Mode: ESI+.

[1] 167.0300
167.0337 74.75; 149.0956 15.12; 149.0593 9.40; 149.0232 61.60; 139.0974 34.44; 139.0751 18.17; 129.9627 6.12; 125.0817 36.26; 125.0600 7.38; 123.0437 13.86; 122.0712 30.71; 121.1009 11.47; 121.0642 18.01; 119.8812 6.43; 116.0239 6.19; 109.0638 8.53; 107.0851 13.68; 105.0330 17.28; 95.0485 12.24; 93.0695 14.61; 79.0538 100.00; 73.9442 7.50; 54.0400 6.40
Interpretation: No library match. No confident formula. Fragments with one fitting formula: 95.0485 C6H7O+. Eluted at 27 s.

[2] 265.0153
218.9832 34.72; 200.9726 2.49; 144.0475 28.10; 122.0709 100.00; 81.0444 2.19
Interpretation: Likely inorganic or metal-containing ion. A better scan would help confirm this. Eluted at 40 s.

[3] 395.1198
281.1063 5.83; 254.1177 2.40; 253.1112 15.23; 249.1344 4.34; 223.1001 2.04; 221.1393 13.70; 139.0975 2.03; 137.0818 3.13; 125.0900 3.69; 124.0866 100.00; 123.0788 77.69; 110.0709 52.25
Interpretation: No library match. Tentative formulas, best first: C17H23N4O3S2+ (91% of fragment height). The first would be C17H22N4O3S2 as [M+H]+. Under C17H23N4O3S2+: peaks explained: 281.1063 C12H17N4O2S+, 253.1112 C11H17N4OS+, 249.1344 C12H17N4O2+, 124.0866 C6H10N3+, 110.0709 C5H8N3+. Eluted at 406 s.

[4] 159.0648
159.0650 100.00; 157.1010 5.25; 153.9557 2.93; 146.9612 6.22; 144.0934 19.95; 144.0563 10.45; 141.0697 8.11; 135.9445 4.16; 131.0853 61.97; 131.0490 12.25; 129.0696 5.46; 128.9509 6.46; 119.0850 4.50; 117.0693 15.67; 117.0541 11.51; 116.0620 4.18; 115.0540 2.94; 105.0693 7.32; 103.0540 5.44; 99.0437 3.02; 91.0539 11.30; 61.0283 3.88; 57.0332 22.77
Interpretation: Composition C7H11O4+; not identified further. Possibly formed in the source. Eluted at 591 s.

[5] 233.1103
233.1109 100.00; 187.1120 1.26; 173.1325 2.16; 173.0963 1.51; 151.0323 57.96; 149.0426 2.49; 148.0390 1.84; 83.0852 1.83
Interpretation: [M+H]+ of C13H16N2S; a weak lead is N-Cyclohexyl-1,3-benzothiazol-2-amine, c1ccc2sc(NC3CCCCC3)nc2c1 or something close to it. A better scan would help confirm this. Eluted at 631 s.
Peaks: 151.0323 C7H7N2S+; 233.1109 C13H17N2S+ precursor
Ranked candidates for C13H16N2S [M+H]+: N-Cyclohexyl-1,3-benzothiazol-2-amine, c1ccc2sc(NC3CCCCC3)nc2c1 0.31; 3-cyclohexyl-1H-benzimidazole-2-thione, S=c1[nH]c2ccccc2n1C1CCCCC1 0.03; other 0.66

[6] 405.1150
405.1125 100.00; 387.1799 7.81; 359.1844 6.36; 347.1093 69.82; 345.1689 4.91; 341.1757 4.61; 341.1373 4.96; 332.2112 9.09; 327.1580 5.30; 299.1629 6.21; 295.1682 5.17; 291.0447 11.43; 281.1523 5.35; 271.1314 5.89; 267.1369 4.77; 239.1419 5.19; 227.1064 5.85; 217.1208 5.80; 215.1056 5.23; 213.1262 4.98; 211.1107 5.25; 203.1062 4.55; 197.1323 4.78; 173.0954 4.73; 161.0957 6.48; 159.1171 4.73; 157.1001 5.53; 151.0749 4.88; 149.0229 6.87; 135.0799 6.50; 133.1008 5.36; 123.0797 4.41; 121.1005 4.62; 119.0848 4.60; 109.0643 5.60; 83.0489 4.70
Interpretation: Ion formula probably C18H22NaO9+. A better scan would help confirm this. Eluted at 640 s.
Peaks: 83.0489 C5H7O+; 109.0643 C7H9O+; 119.0848 C9H11+; 121.1005 C9H13+; 123.0797 C8H11O+; 133.1008 C10H13+; 135.0799 C9H11O+; 149.0229 C8H5O3+; 151.0749 C9H11O2+; 157.1001 C12H13+; 159.1171 C12H15+; 161.0957 C11H13O+; 173.0954 C12H13O+; 197.1323 C15H17+; 203.1062 C13H15O2+; 211.1107 C15H15O+; 213.1262 C15H17O+; 215.1056 C14H15O2+; 217.1208 C14H17O2+; 227.1064 C15H15O2+; 347.1093 C16H20NaO7+; 405.1125 C18H22NaO9+ precursor

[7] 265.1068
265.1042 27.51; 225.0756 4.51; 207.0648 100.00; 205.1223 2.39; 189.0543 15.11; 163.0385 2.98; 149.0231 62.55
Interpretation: C14H17O5+; most likely C14H16O5 as [M+H]+. No structure assigned. Eluted at 651 s.
Peaks: 149.0231 C8H5O3+; 189.0543 C11H9O3+; 207.0648 C11H11O4+; 225.0756 C11H13O5+; 265.1042 C14H17O5+ precursor

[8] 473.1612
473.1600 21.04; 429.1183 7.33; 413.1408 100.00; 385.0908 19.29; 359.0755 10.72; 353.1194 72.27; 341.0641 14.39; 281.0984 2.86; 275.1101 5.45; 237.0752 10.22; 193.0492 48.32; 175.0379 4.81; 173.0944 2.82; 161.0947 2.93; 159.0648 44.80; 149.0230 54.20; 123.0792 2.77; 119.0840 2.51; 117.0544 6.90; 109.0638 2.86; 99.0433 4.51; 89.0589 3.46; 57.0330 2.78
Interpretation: C19H30NaO12+; most likely C19H30O12 as [M+Na]+. No structure assigned. Likely class: Carboxylic acids and derivatives. Eluted at 686 s.
Peaks: 99.0433 C5H7O2+; 117.0544 C5H9O3+; 149.0230 C8H5O3+; 159.0648 C7H11O4+; 175.0379 C10H7O3+; 193.0492 C10H9O4+; 237.0752 C12H13O5+; 275.1101 C10H20NaO7+; 353.1194 C15H22NaO8+; 413.1408 C17H26NaO10+; 473.1600 C19H30NaO12+ precursor
Ranked candidates for C19H30O12 [M+Na]+: CC(=O)OCC(COC(C)=O)OCC(COC(COC(C)=O)COC(C)=O)OC(C)=O 0.21; CC(=O)OCC(COCC(COC(C)=O)OC(COC(C)=O)COC(C)=O)OC(C)=O 0.12; CC(=O)OCC(COCC(COCC(COC(C)=O)OC(C)=O)OC(C)=O)OC(C)=O (in silico) 0.03; CC(=O)OCC(COCC(COC(C)=O)OC(C)=O)OCC(COC(C)=O)OC(C)=O (in silico) 0.03; other 0.61

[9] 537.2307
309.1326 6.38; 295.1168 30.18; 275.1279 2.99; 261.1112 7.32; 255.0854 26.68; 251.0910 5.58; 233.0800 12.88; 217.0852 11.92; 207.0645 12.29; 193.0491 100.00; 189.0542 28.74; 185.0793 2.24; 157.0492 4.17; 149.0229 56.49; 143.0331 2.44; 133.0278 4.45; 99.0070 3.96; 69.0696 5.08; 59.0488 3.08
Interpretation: Ion formula probably C27H37O11+. Eluted at 864 s.
Peaks: 69.0696 C5H9+; 133.0278 C8H5O2+; 149.0229 C8H5O3+; 157.0492 C7H9O4+; 189.0542 C11H9O3+; 193.0491 C10H9O4+; 207.0645 C11H11O4+; 217.0852 C13H13O3+; 233.0800 C13H13O4+; 251.0910 C13H15O5+; 255.0854 C12H15O6+; 261.1112 C15H17O4+; 295.1168 C15H19O6+; 309.1326 C16H21O6+

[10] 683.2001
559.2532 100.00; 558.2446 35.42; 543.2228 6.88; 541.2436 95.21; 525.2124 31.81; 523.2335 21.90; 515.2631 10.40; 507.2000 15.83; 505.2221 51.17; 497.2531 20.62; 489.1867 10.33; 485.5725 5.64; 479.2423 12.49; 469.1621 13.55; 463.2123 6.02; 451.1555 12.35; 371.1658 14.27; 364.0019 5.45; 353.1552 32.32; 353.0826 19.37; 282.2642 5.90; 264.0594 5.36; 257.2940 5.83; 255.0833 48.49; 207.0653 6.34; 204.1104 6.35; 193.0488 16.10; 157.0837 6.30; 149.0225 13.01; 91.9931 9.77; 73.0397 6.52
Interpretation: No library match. No confident formula. Fragments with one fitting formula: 149.0225 C8H5O3+, 73.0397 C2H5N2O+. Eluted at 881 s.

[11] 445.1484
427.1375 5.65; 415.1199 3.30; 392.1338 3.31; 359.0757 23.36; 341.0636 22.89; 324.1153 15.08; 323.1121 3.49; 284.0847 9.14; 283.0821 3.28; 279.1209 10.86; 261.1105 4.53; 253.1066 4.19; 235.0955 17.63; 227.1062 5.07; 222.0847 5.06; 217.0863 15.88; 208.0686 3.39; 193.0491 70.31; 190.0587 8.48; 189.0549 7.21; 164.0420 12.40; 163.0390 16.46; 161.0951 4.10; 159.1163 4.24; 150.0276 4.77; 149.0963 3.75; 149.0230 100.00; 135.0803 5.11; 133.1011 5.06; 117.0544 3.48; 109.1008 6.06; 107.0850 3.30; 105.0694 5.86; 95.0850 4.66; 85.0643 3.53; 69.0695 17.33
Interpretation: C23H25O9+; most likely C23H24O9 as [M+H]+. No structure assigned. Eluted at 890 s.
Peaks: 69.0695 C5H9+; 95.0850 C7H11+; 105.0694 C8H9+; 109.1008 C8H13+; 133.1011 C10H13+; 135.0803 C9H11O+; 149.0230 C8H5O3+; 159.1163 C12H15+; 161.0951 C11H13O+; 163.0390 C9H7O3+; 189.0549 C11H9O3+; 193.0491 C10H9O4+; 227.1062 C15H15O2+; 235.0955 C13H15O4+; 253.1066 C13H17O5+; 261.1105 C15H17O4+; 279.1209 C15H19O5+; 341.0636 C18H13O7+; 359.0757 C18H15O8+; 427.1375 C23H23O8+

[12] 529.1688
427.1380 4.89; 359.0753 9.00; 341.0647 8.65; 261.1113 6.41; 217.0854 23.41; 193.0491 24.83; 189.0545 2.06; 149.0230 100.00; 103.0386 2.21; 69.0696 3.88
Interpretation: Ion formula probably C27H29O11+. Eluted at 909 s.
Peaks: 149.0230 C8H5O3+; 193.0491 C10H9O4+; 217.0854 C13H13O3+; 261.1113 C15H17O4+; 341.0647 C18H13O7+; 359.0753 C18H15O8+; 427.1380 C23H23O8+

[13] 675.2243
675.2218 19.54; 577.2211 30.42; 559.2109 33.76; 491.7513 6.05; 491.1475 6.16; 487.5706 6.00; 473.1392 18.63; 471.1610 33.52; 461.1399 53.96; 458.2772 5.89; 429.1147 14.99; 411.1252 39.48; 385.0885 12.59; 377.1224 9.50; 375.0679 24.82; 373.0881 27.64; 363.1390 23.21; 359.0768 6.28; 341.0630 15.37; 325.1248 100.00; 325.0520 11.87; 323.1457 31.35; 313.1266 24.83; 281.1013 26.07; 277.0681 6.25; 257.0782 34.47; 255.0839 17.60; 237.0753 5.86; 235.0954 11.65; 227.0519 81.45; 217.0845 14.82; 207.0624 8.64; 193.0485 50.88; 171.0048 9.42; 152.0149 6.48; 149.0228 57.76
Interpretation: Ion formula probably C31H40NaO15+. Eluted at 926 s.
Peaks: 149.0228 C8H5O3+; 193.0485 C10H9O4+; 207.0624 C9H12NaO4+; 217.0845 C13H13O3+; 227.0519 C8H12NaO6+; 235.0954 C13H15O4+; 237.0753 C12H13O5+; 255.0839 C10H16NaO6+; 257.0782 C13H14NaO4+; 277.0681 C12H14NaO6+; 281.1013 C14H17O6+; 313.1266 C15H21O7+; 323.1457 C15H24NaO6+; 325.0520 C12H14NaO9+; 325.1248 C14H22NaO7+; 341.0630 C16H14NaO7+; 373.0881 C17H18NaO8+; 375.0679 C16H16NaO9+; 377.1224 C19H21O8+; 385.0885 C18H18NaO8+; 411.1252 C17H24NaO10+; 429.1147 C20H22NaO9+; 461.1399 C21H26NaO10+; 471.1610 C23H28NaO9+; 473.1392 C22H26NaO10+; 675.2218 C31H40NaO15+ precursor

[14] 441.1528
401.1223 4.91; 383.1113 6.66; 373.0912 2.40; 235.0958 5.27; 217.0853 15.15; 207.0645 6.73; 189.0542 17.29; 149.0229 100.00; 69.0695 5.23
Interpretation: [M+H]+ of C24H24O8; a weak lead is pharacine, O=C1OCCCCOC(=O)c2ccc(cc2)C(=O)OCCCCOC(=O)c2ccc1cc2 or something close to it. Likely class: Benzene and substituted derivatives. Eluted at 942 s.
Peaks: 69.0695 C5H9+; 149.0229 C8H5O3+; 189.0542 C11H9O3+; 207.0645 C11H11O4+; 217.0853 C13H13O3+; 235.0958 C13H15O4+; 383.1113 C21H19O7+; 401.1223 C21H21O8+

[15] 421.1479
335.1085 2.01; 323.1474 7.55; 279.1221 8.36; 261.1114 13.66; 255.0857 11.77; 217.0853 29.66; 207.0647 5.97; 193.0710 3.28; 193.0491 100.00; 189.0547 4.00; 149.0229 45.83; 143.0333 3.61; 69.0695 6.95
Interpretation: Ion formula probably C21H25O9+. Eluted at 977 s.
Peaks: 69.0695 C5H9+; 149.0229 C8H5O3+; 189.0547 C11H9O3+; 193.0491 C10H9O4+; 207.0647 C11H11O4+; 217.0853 C13H13O3+; 255.0857 C12H15O6+; 261.1114 C15H17O4+; 279.1221 C15H19O5+; 323.1474 C17H23O6+

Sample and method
Source given for the study: environmental samples
Instrument: Q Exactive
Preparation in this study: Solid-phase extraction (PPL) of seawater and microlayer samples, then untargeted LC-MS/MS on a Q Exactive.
Setting: seaspray mesocosm
Extract: solid-phase extraction (PPL)
Material: dissolved organic matter
Dataset: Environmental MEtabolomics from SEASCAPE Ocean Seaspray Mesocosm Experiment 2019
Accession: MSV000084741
